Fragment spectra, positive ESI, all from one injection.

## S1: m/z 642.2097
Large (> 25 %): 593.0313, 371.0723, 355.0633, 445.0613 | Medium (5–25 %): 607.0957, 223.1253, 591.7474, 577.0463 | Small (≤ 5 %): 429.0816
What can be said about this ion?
Likely siloxane background ion. This scan alone may not settle the call. Retention time: 778 s.

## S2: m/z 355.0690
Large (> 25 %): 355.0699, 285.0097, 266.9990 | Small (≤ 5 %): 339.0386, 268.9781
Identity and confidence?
Likely siloxane background ion. Retention time: 782 s.

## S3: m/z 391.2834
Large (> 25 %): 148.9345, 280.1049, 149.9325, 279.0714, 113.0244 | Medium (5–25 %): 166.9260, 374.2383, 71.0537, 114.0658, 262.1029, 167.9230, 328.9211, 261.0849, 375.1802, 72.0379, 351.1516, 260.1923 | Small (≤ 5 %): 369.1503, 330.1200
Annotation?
Ion formula probably C24H39O4+. This scan alone may not settle the call. Some main peaks are unassigned, so the spectrum may be mixed. Retention time: 741 s.

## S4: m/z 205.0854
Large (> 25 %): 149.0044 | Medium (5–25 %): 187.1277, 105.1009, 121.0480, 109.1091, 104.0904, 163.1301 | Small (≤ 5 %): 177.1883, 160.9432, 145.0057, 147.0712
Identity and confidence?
Ion formula probably C12H13O3+. This scan alone may not settle the call. Some main peaks are unassigned, so the spectrum may be mixed. Retention time: 766 s.

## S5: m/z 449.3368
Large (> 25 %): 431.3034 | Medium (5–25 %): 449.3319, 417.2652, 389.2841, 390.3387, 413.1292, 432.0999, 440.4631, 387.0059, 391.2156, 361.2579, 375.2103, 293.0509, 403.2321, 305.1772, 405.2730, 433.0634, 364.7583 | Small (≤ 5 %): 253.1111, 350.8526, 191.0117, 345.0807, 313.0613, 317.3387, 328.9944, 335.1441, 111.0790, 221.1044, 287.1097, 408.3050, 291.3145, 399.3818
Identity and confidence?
Ion formula probably C26H45N2O4+. This scan alone may not settle the call. Retention time: 773 s.
Assigned peaks: 449.3319 C26H45N2O4+ (precursor); 431.3034 C26H41NO4+•; 405.2730 C23H37N2O4+

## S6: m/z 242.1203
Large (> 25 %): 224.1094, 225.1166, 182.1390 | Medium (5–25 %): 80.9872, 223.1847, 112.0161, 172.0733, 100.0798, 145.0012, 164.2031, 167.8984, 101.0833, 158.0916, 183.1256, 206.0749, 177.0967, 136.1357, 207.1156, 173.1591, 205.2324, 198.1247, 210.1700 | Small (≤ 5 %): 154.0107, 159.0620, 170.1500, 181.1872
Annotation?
Ion formula probably C12H20NO2S+. Retention time: 772 s.

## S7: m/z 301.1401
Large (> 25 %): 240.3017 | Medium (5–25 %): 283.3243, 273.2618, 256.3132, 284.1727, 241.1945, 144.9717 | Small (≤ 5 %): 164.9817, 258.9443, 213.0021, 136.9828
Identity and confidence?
Ion formula probably C16H22NaO4+. This scan alone may not settle the call. Retention time: 775 s.

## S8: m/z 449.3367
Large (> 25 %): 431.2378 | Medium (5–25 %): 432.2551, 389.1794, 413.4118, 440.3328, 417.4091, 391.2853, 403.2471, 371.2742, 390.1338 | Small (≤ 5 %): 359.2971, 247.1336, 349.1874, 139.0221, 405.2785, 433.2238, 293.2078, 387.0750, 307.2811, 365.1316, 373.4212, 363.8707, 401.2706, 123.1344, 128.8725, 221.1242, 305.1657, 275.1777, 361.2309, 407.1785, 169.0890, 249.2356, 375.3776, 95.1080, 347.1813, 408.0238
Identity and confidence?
Ion formula probably C26H45N2O4+. This scan alone may not settle the call. Some main peaks are unassigned, so the spectrum may be mixed. Retention time: 744 s.

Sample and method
Mass spectrometer: LTQ Velos ETD
Study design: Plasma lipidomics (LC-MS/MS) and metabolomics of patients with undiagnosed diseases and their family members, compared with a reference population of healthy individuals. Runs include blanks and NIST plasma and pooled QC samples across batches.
Run type: pooled QC
Method: LC-MS/MS lipidomics, positive mode
Title: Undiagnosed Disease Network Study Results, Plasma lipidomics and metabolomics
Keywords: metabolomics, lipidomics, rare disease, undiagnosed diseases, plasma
